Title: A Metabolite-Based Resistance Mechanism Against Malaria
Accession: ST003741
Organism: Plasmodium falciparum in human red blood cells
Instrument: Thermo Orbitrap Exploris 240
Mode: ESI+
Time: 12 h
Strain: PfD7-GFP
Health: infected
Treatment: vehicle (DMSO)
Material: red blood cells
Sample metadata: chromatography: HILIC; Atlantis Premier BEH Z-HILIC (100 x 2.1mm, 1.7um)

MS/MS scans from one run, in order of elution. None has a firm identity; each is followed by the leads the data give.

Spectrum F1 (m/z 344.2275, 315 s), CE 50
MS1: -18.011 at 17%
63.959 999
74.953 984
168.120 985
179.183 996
Best ion formula, uncertain: C14H34NO8+. This scan alone may not settle the call. Much of the strong signal is not assigned to this ion.

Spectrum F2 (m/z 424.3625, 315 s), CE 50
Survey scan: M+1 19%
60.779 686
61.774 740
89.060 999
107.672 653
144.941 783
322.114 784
[M+NH4]+ of C22H46O6; a weak lead is Laureth-5, CCCCCCCCCCCCOCCOCCOCCOCCOCCO or something close to it. Much of the strong signal is not assigned to this ion.

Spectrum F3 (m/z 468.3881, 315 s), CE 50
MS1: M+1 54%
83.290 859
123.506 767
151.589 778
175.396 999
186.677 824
Best ion formula, uncertain: C24H54NO7+. This scan alone may not settle the call. Much of the strong signal is not assigned to this ion.

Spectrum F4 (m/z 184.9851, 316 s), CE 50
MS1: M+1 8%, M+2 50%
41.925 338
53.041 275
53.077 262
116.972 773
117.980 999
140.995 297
Likely inorganic or metal-containing ion. (p = 0.65)

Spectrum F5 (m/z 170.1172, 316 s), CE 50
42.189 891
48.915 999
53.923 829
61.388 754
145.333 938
The ion is C9H16NO2+. This scan alone may not settle the call. Much of the strong signal is not assigned to this ion. The spectrum may be mixed.

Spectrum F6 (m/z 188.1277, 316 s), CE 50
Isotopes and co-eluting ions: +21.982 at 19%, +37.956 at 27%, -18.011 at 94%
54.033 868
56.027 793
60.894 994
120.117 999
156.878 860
C9H18NO3+; most likely C9H17NO3 as [M+H]+. No structure assigned. Much of the strong signal is not assigned to this ion.

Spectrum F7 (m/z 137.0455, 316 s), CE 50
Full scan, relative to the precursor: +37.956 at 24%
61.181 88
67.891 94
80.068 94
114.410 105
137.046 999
The ion is C5H5N4O+. This scan alone may not settle the call.

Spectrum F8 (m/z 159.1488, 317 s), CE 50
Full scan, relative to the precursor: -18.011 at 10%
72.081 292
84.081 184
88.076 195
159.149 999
[M+H]+ of C8H18N2O, probably 2-(4-ethylpiperazin-1-yl)ethanol, CCN1CCN(CCO)CC1. (p = 0.77).
Structure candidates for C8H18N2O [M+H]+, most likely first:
2-(4-ethylpiperazin-1-yl)ethanol, CCN1CCN(CCO)CC1 (0.77)
not listed (0.23)
Assigned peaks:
72.081 C4H10N+ loss of C4H9NO
84.081 C5H10N+ loss of C3H9NO
88.076 C4H10NO+ loss of C4H9N
159.149 precursor
